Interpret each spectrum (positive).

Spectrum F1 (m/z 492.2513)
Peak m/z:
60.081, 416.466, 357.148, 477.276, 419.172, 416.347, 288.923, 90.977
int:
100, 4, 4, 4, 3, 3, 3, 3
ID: Candidate ion formulas, none certain: C26H39NO6P+ (52% of fragment height). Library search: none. Observed at 14.2 min.

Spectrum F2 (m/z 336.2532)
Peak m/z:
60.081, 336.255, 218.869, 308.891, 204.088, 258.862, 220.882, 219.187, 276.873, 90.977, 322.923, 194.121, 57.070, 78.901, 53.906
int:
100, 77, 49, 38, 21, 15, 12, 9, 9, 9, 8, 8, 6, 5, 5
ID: No confident formula. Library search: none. Observed at 13.6 min.

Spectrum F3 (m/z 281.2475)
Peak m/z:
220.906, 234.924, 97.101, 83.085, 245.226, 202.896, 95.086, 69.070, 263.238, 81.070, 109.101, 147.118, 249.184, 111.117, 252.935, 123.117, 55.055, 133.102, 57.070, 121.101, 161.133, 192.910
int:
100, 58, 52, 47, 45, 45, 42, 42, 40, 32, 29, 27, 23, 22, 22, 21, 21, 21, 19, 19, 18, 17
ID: Composition C18H33O2+; not identified further. Confidence 1.00. Observed at 15.0 min.
Peak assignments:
- 55.055: C4H7+
- 57.070: C4H9+
- 69.070: C5H9+
- 81.070: C6H9+
- 83.085: C6H11+ (loss of C12H22O2)
- 95.086: C7H11+ (loss of C11H22O2)
- 97.101: C7H13+ (loss of C11H20O2)
- 109.101: C8H13+ (loss of C10H20O2)
- 111.117: C8H15+ (loss of C10H18O2)
- 121.101: C9H13+ (loss of C9H20O2)
- 123.117: C9H15+ (loss of C9H18O2)
- 133.102: C10H13+ (loss of C8H20O2)
- 245.226: C18H29+ (loss of 2 H2O)
- 263.238: C18H31O+ (loss of H2O)

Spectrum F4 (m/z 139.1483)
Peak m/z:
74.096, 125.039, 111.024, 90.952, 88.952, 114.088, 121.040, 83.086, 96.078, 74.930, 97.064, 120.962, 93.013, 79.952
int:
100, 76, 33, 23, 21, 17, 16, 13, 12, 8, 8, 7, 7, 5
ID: Mass differences fit C4H8 to 83.086. No confident formula. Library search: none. Observed at 13.8 min.

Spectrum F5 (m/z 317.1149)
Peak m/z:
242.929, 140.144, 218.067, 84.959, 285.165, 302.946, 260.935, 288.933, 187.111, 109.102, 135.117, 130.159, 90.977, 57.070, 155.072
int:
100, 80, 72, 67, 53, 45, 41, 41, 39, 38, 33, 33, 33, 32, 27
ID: Best ion formula, uncertain: C16H22KO4+. Another ion of the same compound would help confirm this. Observed at 14.4 min.

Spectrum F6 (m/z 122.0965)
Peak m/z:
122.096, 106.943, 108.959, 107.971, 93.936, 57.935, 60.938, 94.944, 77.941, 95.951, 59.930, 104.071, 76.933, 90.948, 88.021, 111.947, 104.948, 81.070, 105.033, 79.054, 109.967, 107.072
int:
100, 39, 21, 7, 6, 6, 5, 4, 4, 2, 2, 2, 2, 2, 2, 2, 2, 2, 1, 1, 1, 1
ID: Best ion formula, uncertain: C8H12N+. The call may need more than this one scan. Observed at 14.6 min.

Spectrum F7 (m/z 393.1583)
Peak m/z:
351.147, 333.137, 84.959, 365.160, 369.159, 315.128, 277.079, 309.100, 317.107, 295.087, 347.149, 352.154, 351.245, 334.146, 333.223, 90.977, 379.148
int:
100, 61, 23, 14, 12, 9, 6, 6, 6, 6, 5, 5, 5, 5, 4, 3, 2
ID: Mass differences fit C2H2O to 351.147, C2H4O2 to 333.137. No confident formula. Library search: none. Observed at 13.6 min.

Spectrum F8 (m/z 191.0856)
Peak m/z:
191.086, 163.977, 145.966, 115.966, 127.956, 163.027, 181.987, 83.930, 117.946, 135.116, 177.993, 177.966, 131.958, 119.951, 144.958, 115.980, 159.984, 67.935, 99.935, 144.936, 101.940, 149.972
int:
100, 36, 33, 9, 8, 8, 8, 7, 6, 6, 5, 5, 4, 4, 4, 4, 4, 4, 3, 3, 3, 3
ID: No confident formula. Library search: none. Observed at 14.0 min.

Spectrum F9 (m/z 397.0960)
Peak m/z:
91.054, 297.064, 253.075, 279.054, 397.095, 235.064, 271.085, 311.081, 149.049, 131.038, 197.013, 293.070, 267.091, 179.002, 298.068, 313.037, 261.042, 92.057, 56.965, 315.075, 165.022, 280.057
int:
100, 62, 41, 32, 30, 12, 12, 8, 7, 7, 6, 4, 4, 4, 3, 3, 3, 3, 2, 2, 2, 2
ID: Candidate ion formulas, none certain: C19H17N4O4S+ (89% of fragment height). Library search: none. Observed at 14.3 min.

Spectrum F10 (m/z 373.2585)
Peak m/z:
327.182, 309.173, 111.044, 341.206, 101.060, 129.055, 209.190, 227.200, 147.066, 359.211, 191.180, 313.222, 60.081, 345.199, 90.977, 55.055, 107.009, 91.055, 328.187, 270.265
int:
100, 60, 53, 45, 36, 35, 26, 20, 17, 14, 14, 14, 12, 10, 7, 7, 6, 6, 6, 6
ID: Ion C20H37O6+, likely [M+H]+ of C20H36O6; structure open. Observed at 14.7 min.

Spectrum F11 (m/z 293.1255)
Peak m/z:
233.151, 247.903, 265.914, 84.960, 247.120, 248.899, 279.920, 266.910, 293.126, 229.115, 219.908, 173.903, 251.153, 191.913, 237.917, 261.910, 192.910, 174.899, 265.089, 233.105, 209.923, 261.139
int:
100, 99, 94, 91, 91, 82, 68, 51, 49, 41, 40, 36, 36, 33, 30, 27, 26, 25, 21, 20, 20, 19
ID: Mass differences fit CH2O2 to 247.120, C2H4O2 to 233.105. No confident formula. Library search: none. Observed at 14.0 min.

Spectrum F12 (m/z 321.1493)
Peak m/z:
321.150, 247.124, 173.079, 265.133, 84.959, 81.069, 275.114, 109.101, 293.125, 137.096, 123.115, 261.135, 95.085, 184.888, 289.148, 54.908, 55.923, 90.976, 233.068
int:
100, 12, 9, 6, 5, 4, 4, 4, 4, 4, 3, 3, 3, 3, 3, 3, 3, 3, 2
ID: No confident formula. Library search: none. Observed at 14.9 min.

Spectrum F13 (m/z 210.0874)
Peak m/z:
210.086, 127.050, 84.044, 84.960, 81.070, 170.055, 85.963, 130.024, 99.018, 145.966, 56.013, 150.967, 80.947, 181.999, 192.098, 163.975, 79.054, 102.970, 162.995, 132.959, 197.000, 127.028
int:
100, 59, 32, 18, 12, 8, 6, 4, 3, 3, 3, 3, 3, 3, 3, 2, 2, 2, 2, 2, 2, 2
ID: Ion C9H12N3O3+, likely [M+H]+ of C9H11N3O3; structure open. Confidence 0.75. Observed at 13.8 min.
Chance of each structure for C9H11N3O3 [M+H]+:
- 1,3-bis(prop-2-enyl)-1,3,5-triazinane-2,4,6-trione, C=CCn1c(=O)[nH]c(=O)n(CC=C)c1=O 37%
- 4,6-bis(prop-2-enoxy)-1H-1,3,5-triazin-2-one, C=CCOc1nc(OCC=C)[nH]c(=O)n1 16%
- none of these 47%
Peak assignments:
- 56.013: C2H2NO+ (loss of C7H10N2O2)
- 81.070: C6H9+ (loss of C3H3N3O3)
- 84.044: C4H6NO+ (loss of C5H6N2O2)
- 99.018: C3H3N2O2+ (loss of C6H9NO)
- 127.050: C5H7N2O2+ (loss of C4H5NO)
- 130.024: C3H4N3O3+ (loss of C6H8)
- 170.055: C6H8N3O3+ (loss of C3H4)
- 210.086: C9H12N3O3+ precursor

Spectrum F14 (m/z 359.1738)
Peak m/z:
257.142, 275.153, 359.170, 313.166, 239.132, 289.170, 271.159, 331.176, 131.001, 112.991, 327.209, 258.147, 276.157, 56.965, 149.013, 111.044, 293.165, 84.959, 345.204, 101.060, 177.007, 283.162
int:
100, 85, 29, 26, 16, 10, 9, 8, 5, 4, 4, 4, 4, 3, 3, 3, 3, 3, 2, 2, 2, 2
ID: Candidate ion formulas, none certain: C14H33O6P2+ (60% of fragment height). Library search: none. Observed at 14.6 min.

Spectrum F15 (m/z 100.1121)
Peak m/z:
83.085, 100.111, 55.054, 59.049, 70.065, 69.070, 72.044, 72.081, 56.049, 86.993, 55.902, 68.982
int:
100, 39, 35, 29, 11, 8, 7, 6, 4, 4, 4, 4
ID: Tentatively Cyclohexylamine, NC1CCCCC1 (C6H13N, [M+H]+). Class: Organonitrogen compounds. Confidence 0.60. Observed at 15.2 min.
Chance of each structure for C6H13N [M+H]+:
- Cyclohexylamine, NC1CCCCC1 60%
- none of these 40%
Peak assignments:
- 55.054: C4H7+ (loss of C2H7N)
- 56.049: C3H6N+ (loss of C3H8)
- 69.070: C5H9+ (loss of CH5N)
- 70.065: C4H8N+ (loss of C2H6)
- 72.081: C4H10N+ (loss of C2H4)
- 83.085: C6H11+ (loss of NH3)
- 100.111: C6H14N+ precursor

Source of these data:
Sample origin: Mus musculus
Mass spectrometer: Q Exactive HF
Sample: material: pancreatic islets
Study: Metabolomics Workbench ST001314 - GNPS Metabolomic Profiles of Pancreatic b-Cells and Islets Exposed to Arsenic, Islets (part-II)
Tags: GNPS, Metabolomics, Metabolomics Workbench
